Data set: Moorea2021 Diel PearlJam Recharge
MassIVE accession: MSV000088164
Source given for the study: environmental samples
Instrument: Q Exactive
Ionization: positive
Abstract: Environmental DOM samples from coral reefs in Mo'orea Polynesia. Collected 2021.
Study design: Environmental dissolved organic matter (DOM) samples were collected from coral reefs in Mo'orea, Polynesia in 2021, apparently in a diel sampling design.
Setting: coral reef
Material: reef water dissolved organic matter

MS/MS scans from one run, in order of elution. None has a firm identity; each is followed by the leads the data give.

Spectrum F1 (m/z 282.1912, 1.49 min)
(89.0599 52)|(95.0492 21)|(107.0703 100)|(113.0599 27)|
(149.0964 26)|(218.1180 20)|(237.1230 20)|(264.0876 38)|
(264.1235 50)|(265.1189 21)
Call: Ion formula probably C12H28NO6+. Estimated probability 0.71.
Peaks: 149.0964 = C10H13O+; 113.0599 = C6H9O2+; 107.0703 = C4H11O3+; 95.0492 = C6H7O+; 89.0599 = C4H9O2+

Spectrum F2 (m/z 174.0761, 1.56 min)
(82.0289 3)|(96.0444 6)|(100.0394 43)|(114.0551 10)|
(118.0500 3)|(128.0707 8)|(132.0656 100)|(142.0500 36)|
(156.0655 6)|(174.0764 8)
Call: Ion C7H12NO4+, likely [M+H]+ of C7H11NO4; structure open. Estimated probability 0.89.
Peaks: 174.0764 = C7H12NO4+ (precursor); 156.0655 = C7H10NO3+; 142.0500 = C6H8NO3+; 132.0656 = C5H10NO3+; 128.0707 = C6H10NO2+; 114.0551 = C5H8NO2+; 100.0394 = C4H6NO2+; 96.0444 = C5H6NO+

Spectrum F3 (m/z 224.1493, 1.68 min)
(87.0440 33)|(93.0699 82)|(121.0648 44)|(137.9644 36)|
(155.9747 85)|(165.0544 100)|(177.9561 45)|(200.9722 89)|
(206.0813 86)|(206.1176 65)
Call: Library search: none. No confident formula.

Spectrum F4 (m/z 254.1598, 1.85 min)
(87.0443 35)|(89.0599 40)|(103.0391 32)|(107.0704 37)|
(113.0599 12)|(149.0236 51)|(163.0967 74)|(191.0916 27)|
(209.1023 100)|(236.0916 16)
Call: Ion formula probably C10H24NO6+. Estimated probability 0.59.
Peaks: 209.1023 = C8H17O6+; 191.0916 = C8H15O5+; 163.0967 = C7H15O4+; 113.0599 = C6H9O2+; 107.0704 = C4H11O3+; 103.0391 = C4H7O3+; 89.0599 = C4H9O2+; 87.0443 = C4H7O2+

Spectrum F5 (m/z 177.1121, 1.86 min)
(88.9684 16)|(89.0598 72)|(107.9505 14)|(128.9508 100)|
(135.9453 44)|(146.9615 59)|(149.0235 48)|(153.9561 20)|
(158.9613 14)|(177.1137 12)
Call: Ion formula C8H17O4+; adduct and structure open. Much of the strong signal is not assigned to this ion.

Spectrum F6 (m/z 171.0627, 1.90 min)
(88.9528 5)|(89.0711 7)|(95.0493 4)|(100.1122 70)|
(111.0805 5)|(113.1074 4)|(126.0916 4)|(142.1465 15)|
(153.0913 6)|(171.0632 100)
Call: Ion formula probably C6H12NaO4+. This spectrum alone may not be enough to confirm it.

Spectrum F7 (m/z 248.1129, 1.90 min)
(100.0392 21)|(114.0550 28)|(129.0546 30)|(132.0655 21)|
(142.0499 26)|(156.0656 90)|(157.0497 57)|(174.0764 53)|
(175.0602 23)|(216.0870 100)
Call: Ion C10H18NO6+, likely [M+H]+ of C10H17NO6; structure open. Likely class: Carboxylic acids and derivatives. Estimated probability 0.83.
Peaks: 216.0870 = C9H14NO5+; 175.0602 = C7H11O5+; 174.0764 = C7H12NO4+; 157.0497 = C7H9O4+; 156.0656 = C7H10NO3+; 142.0499 = C6H8NO3+; 132.0655 = C5H10NO3+; 129.0546 = C6H9O3+; 114.0550 = C5H8NO2+; 100.0392 = C4H6NO2+

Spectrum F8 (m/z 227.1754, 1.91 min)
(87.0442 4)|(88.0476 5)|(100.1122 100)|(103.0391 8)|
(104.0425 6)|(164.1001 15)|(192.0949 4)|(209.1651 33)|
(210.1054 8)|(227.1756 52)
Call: Ion C12H23N2O2+, likely [M+H]+ of C12H22N2O2; structure open. Estimated probability 0.73.
Peaks: 227.1756 = C12H23N2O2+ (precursor); 209.1651 = C12H21N2O+; 100.1122 = C6H14N+; 87.0442 = C4H7O2+

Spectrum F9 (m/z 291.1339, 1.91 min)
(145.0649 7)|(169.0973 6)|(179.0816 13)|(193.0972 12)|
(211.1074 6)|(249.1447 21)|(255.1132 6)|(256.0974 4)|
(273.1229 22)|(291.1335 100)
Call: Ion C15H19N2O4+, likely [M+H]+ of C15H18N2O4; structure open. Estimated probability 0.72.
Peaks: 291.1335 = C15H19N2O4+ (precursor); 273.1229 = C15H17N2O3+; 256.0974 = C15H14NO3+; 255.1132 = C15H15N2O2+; 211.1074 = C10H15N2O3+; 193.0972 = C10H13N2O2+; 179.0816 = C9H11N2O2+; 169.0973 = C8H13N2O2+; 145.0649 = C10H9O+

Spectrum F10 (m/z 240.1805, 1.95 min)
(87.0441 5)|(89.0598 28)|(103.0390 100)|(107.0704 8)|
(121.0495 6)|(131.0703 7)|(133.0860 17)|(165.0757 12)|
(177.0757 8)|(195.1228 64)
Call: Ion C10H26NO5+, likely [M+NH4]+ of C10H22O5; structure open. Estimated probability 0.81.
Peaks: 195.1228 = C8H19O5+; 131.0703 = C6H11O3+; 121.0495 = C4H9O4+; 107.0704 = C4H11O3+; 103.0390 = C4H7O3+; 89.0598 = C4H9O2+; 87.0441 = C4H7O2+

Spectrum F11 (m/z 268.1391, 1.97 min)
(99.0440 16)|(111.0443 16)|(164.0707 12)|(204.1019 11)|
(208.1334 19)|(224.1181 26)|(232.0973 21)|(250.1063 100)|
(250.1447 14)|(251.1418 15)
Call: Ion formula probably C10H22NO7+. This spectrum alone may not be enough to confirm it.

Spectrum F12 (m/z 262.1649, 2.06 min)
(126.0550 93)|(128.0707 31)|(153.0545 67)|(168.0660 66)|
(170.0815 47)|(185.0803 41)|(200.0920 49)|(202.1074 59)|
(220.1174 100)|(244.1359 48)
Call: Ion formula probably C12H24NO5+. This spectrum alone may not be enough to confirm it. Estimated probability 0.83.
Peaks: 220.1174 = C9H18NO5+; 202.1074 = C9H16NO4+; 200.0920 = C9H14NO4+; 185.0803 = C9H13O4+

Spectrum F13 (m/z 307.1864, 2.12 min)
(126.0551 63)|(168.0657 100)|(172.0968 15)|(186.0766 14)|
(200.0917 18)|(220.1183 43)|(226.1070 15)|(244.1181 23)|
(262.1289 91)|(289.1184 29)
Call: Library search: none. No confident formula. Mass differences fit C2H7N to 262.1289. By mass alone: 172.0968 C8H14NO3+.

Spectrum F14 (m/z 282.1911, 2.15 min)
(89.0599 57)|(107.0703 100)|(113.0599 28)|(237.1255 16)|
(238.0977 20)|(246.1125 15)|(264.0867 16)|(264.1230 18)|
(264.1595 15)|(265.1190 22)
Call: Ion formula probably C12H28NO6+. This ion alone may not settle the call. Estimated probability 0.71.
Peaks: 113.0599 = C6H9O2+; 107.0703 = C4H11O3+; 89.0599 = C4H9O2+

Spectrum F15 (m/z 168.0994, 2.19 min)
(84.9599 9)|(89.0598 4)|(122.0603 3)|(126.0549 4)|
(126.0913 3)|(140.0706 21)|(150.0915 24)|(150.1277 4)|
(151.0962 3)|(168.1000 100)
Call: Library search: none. No confident formula. By mass alone: 126.0913 C7H12NO+, 122.0603 C7H8NO+, 89.0598 C4H9O2+. Often a marker: 89.0598 (polyethylene glycol unit); isomers are possible.
